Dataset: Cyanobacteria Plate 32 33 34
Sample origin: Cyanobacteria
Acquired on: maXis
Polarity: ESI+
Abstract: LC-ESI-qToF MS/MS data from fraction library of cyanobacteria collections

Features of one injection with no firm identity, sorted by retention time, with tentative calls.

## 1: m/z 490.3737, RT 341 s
104.107[39] "C5H14NO+",105.070[3] "C8H9+",132.103[20] "C6H14NO2+",135.081[2] "C9H11O+",236.146[3],427.224[3],471.332[3],487.382[4],488.384[3],490.374[100] "precursor"
Call: [M+H]+ of C26H51NO7; probably LDGCC 16:0, CCCCCCCCCCCCCCCC(=O)OCC(O)COC(OCC[N+](C)(C)C)C(=O)[O-] or a near isomer. (p = 0.78).
Chance of each structure for C26H51NO7 [M+H]+: LDGCC 16:0, CCCCCCCCCCCCCCCC(=O)OCC(O)COC(OCC[N+](C)(C)C)C(=O)[O-], p=0.78 | something else, p=0.22

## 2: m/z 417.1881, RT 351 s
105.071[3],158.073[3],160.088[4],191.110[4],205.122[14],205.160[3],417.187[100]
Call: Fragments with one fitting formula: 105.071 C8H9+. Tentative formulas, best first: C27H29O2S+ (score 0.15, explains 100%).

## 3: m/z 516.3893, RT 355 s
104.107[41] "C5H14NO+",132.101[4],207.114[7],252.145[3] "C10H22NO6+",253.116[38],254.121[9],255.123[6],513.367[17],514.369[11],516.388[100] "precursor"
Call: [M+H]+ of C28H53NO7; probably LDGCC 18:1, CCCCCCCCC=CCCCCCCCC(=O)OCC(O)COC(OCC[N+](C)(C)C)C(=O)[O-] or a near isomer. (p = 0.74).
Chance of each structure for C28H53NO7 [M+H]+: LDGCC 18:1, CCCCCCCCC=CCCCCCCCC(=O)OCC(O)COC(OCC[N+](C)(C)C)C(=O)[O-], p=0.46 | something else, p=0.54

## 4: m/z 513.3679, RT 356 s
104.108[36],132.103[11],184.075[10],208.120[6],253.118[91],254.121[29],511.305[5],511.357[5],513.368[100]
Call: Fragments with one fitting formula: 132.103 C6H14NO2+, 104.108 C5H14NO+. Often a marker: 104.108 (choline); isomers are possible.

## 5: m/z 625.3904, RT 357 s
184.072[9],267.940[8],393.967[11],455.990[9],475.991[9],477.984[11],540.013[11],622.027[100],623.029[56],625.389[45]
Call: Best ion formula, uncertain: C34H57O10+. The call may need more than this one scan. Some main peaks are unassigned, so the spectrum may be mixed.

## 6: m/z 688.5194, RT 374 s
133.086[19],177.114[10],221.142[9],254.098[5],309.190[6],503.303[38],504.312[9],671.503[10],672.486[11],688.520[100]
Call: Best ion formula, uncertain: C34H74NO12+. A better scan would help confirm this.

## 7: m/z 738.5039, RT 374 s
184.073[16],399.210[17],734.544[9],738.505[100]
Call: Best ion formula, uncertain: C39H74NNaO8P+. A better scan would help confirm this. (p = 0.81)

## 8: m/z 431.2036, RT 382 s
159.079[2] "C9H12NaO+",161.094[2] "C9H14NaO+",163.074[2] "C8H12NaO2+",172.110[1],205.124[10] "C13H17O2+",206.125[3],325.328[3],359.182[2] "C19H28NaO5+ loss of C3H4O2",365.145[2],431.204[100] "precursor"
Call: Ion C22H32NaO7+, likely [M+Na]+ of C22H32O7; structure open. (p = 0.84).
Chance of each structure for C22H32O7 [M+Na]+: Anaenoic acid, CCCCCc1cccc(OC)c1C(=O)OC(C(=O)OC(C)C(=O)O)C(C)CC, p=0.50 | something else, p=0.50

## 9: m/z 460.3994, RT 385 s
144.103[3] "C7H14NO2+",236.151[2] "C10H22NO5+",313.277[1] "C19H37O3+ loss of C7H17NO2",314.269[1] "C18H36NO3+ loss of C8H18O2",324.208[1],376.179[1],460.398[100] "precursor"
Call: Best ion formula, uncertain: C26H54NO5+. (p = 0.52)

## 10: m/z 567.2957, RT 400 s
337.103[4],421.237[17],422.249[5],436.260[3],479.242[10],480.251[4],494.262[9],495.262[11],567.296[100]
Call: Ion formula C34H39N4O4+; adduct and structure open. A better scan would help confirm this.

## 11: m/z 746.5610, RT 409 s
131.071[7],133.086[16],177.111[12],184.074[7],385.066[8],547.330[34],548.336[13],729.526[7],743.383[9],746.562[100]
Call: Ion C37H80NO13+, likely [M+NH4]+ of C37H76O13; structure open.

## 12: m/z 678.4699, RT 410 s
125.000[3],184.074[100] "C5H15NO4P+",185.078[6],678.471[49]
Call: Likely the lipid PC 27:1;O (C35H68NO9P, [M+H]+). (p = 0.71)

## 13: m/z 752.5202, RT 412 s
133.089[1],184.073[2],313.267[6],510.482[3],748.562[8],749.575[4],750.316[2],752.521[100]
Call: Best ion formula, uncertain: C40H76NNaO8P+. A better scan would help confirm this.

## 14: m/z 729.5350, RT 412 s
133.086[24] "C6H13O3+",177.112[19] "C8H17O4+",221.138[12] "C10H21O5+",265.166[12] "C12H25O6+",309.194[10],327.194[8] "C21H27O3+",353.223[6],547.332[100] "C24H51O13+ loss of C13H26",548.336[24],549.337[10]
Call: Ion C37H77O13+, likely [M+H]+ of C37H76O13; structure open. (p = 0.82).
Chance of each structure for C37H76O13 [M+H]+: CCCCCCCCCCCC(C)OCCOCCOCCOCCOCCOCCOCCOCCOCCOCCOCCOCCO (in silico), p=0.12 | CCCCCCCCCCCCCOCCOCCOCCOCCOCCOCCOCCOCCOCCOCCOCCOCCO, p=0.08 | CCCCCCCC(CCCCC)OCCOCCOCCOCCOCCOCCOCCOCCOCCOCCOCCOCCO, p=0.04 | CCCCCCC(CCCCC)COCCOCCOCCOCCOCCOCCOCCOCCOCCOCCOCCOCCO, p=0.03 | something else, p=0.73

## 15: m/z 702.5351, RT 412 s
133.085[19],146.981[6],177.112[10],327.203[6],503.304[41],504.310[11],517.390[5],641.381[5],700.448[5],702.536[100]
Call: Best ion formula, uncertain: C35H76NO12+. A better scan would help confirm this.

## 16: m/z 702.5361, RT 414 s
131.070[3] "C6H11O3+",133.086[25] "C6H13O3+",134.089[4],177.113[10] "C8H17O4+",503.306[29] "C22H47O12+ loss of C13H29N",504.308[8],505.314[3],685.510[3] "C35H73O12+ loss of NH3",686.513[3],702.537[100] "precursor"
Call: Ion C35H76NO12+, likely [M+NH4]+ of C35H72O12; structure open. (p = 0.85).
Chance of each structure for C35H72O12 [M+NH4]+: CCCCCCCCCCCC(C)OCCOCCOCCOCCOCCOCCOCCOCCOCCOCCOCCO (in silico), p=0.06 | CCCCCCCCCCCCCOCCOCCOCCOCCOCCOCCOCCOCCOCCOCCOCCO, p=0.05 | something else, p=0.89

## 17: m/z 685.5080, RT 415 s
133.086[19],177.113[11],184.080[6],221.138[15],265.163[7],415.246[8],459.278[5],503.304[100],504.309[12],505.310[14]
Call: Best ion formula, uncertain: C35H73O12+. This ion alone may not settle the call.

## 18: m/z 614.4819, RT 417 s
105.073[8],133.087[17] "C6H13O3+",175.094[6],177.111[8],184.071[8],415.254[100] "C18H39O10+ loss of C13H29N",416.259[21],417.257[7],597.460[19] "C31H65O10+ loss of NH3",614.484[87] "precursor"
Call: Ion C31H68NO10+, likely [M+NH4]+ of C31H64O10; structure open. (p = 0.74).
Chance of each structure for C31H64O10 [M+NH4]+: CCCCCCCCCCCCCOCCOCCOCCOCCOCCOCCOCCOCCOCCO, p=0.07 | CCCCCCCCCCCC(C)OCCOCCOCCOCCOCCOCCOCCOCCOCCO (in silico), p=0.05 | something else, p=0.88

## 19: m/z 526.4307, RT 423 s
105.071[23],133.087[9],177.112[11],221.140[10],251.143[8],327.200[100] "C14H31O8+ loss of C13H29N",328.204[23],509.404[8] "C27H57O8+ loss of NH3",510.410[8],526.428[25] "precursor"
Call: Ion C27H60NO8+, likely [M+NH4]+ of C27H56O8; structure open. (p = 0.76).
Chance of each structure for C27H56O8 [M+NH4]+: CCCCCCCCCCCC(C)OCCOCCOCCOCCOCCOCCOCCO (in silico), p=0.07 | CCCCC(CCCC)(CCCC)OCCOCCOCCOCCOCCOCCOCCO, p=0.03 | CCCCCCC(CCCCCC)OCCOCCOCCOCCOCCOCCOCCO (in silico), p=0.03 | CCCCCCCCCCC(CC)OCCOCCOCCOCCOCCOCCOCCO (in silico), p=0.03 | something else, p=0.84

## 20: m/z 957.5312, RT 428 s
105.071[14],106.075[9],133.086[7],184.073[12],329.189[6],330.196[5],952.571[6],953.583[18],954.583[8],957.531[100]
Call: Fragments with one fitting formula: 105.071 C8H9+.

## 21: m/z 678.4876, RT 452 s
184.072[15],417.301[6],575.419[9] "C33H61NaO4P+ loss of C4H9NO2",591.417[24],592.421[8],619.433[5] "C34H63NNaO5P+•",676.451[5],678.485[100] "precursor"
Call: Best ion formula, uncertain: C37H70NNaO6P+. A better scan would help confirm this. (p = 0.66)

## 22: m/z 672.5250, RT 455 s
133.086[55] "C6H13O3+",134.090[7],175.095[7],177.114[18] "C11H15NO+•",221.138[7] "C10H21O5+",342.257[6],459.278[62] "C20H43O11+",460.282[15],461.287[11],672.526[100] "precursor"
Call: Best ion formula, uncertain: C34H74NO11+. (p = 0.53)

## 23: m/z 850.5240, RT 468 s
124.999[8],184.073[100] "C5H15NO4P+",185.077[8],848.561[4],850.519[17] "precursor"
Call: Best ion formula, uncertain: C46H77NO11P+. (p = 0.82)

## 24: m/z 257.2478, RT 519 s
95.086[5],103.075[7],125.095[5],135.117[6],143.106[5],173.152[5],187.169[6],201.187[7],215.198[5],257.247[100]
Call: Best ion formula, uncertain: C16H33O2+.

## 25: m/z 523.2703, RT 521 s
407.223[9] "C27H27N4+ loss of C5H8O3",421.203[18] "C27H25N4O+ loss of C5H10O2",435.222[16] "C28H27N4O+ loss of C4H8O2",436.223[8],450.243[16] "C31H32NO2+ loss of CH3N3O",451.246[15],494.271[8] "C31H34N4O2+•",495.273[12],521.317[14],523.271[100] "precursor"
Call: Ion C32H35N4O3+, likely [M+H]+ of C32H34N4O3; structure open. (p = 0.83)

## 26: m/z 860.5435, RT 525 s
184.073[100] "C5H15NO4P+",185.077[13],196.071[7],492.296[7],816.549[9],826.549[7],842.529[8],856.578[11],858.541[14],860.535[14]
Call: Likely the lipid PC 40:9;O2 (C48H78NO10P, [M+H]+). (p = 0.79)

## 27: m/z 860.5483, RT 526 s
184.073[100] "C5H15NO4P+",185.074[10],196.076[7] "C13H10NO+",391.323[4] "C25H43O3+",838.555[5],858.526[13],860.545[11] "precursor"
Call: Best ion formula, uncertain: C48H79NO10P+. A better scan would help confirm this. (p = 0.77)

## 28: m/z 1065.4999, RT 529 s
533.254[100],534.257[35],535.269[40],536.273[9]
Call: Best ion formula, uncertain: C66H65N8O6+. This ion alone may not settle the call. Some main peaks are unassigned, so the spectrum may be mixed.

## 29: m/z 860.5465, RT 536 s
133.088[8],184.073[100] "C5H15NO4P+",185.079[10],260.145[7] "C19H18N+",826.524[6],842.534[7] "C48H77NO9P+ loss of H2O",857.528[6],857.596[9],858.652[9],860.543[19] "precursor"
Call: Ion C48H79NO10P+, likely [M+H]+ of C48H78NO10P; structure open. (p = 0.72)

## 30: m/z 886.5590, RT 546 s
184.073[100] "C5H15NO4P+",185.076[10],549.245[8],609.264[8],610.266[5],868.540[6],869.557[7],883.611[4],884.564[9],886.557[9] "precursor"
Call: Best ion formula, uncertain: C50H81NO10P+. Likely class: Glycerophospholipids. (p = 0.83)

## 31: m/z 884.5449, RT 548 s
104.102[9],124.999[6] "C2H6O4P+",184.073[100] "C5H15NO4P+",185.079[8],196.075[5] "C6H15NO4P+",229.141[6],559.229[7],609.270[15],882.536[5],884.552[10] "precursor"
Call: Ion C50H79NO10P+, likely [M+H]+ of C50H78NO10P; structure open. Likely class: Glycerophospholipids. (p = 0.82)

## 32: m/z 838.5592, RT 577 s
184.073[100] "C5H15NO4P+",185.078[15],313.273[4],505.328[4],821.550[6],822.567[5],835.514[4],835.552[3],836.620[6],838.560[15] "precursor"
Call: Best ion formula, uncertain: C46H81NO10P+. Likely class: Glycerophospholipids. (p = 0.81)

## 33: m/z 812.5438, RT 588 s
125.002[15],184.074[100] "C5H15NO4P+",185.075[8],778.531[7],794.527[11],795.542[7],809.449[9],809.606[11],810.525[8],812.550[17] "precursor"
Call: Likely the lipid PC 36:5;O2 (C44H78NO10P, [M+H]+). (p = 0.79)

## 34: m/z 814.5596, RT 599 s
184.074[100] "C5H15NO4P+",185.077[7],313.270[8],413.270[8],539.291[7],811.423[6],812.455[7],812.536[13],812.620[11],814.566[13] "precursor"
Call: Likely the lipid PC 36:4;O2 (C44H80NO10P, [M+H]+). (p = 0.75)
